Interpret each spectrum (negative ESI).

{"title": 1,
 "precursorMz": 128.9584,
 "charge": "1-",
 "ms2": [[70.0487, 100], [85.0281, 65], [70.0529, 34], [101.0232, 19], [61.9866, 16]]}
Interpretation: Likely inorganic or metal-containing ion. This scan alone may not settle the call. The spectrum may be mixed. Retention 34.7 min. CE 21.5.

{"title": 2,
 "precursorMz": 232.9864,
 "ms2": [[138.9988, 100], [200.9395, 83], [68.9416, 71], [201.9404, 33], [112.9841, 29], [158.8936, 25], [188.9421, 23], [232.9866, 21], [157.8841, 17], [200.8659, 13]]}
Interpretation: Likely inorganic or metal-containing ion. The spectrum may be mixed. Retention 34.7 min. CE 21.5.

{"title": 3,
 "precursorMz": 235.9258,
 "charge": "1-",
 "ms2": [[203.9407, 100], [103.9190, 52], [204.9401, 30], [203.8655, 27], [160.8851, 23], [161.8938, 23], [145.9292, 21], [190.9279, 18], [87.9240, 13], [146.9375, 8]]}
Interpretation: Likely inorganic or metal-containing ion. Retention 34.7 min. CE 21.5.

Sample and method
Sample origin: Solanum lycopersicum
Mass spectrometer: Thermo Q Exactive Plus Orbitrap
Sample: material: roots; method: C30 reversed phase, negative mode; strain: Moneymaker; extract: isopropanol/chloroform/methanol lipid extraction; treatment: control (no waterlogging); chromatography: Reversed phase; Thermo Accucore C30 (150 x 2.1mm,2.6um)
Title: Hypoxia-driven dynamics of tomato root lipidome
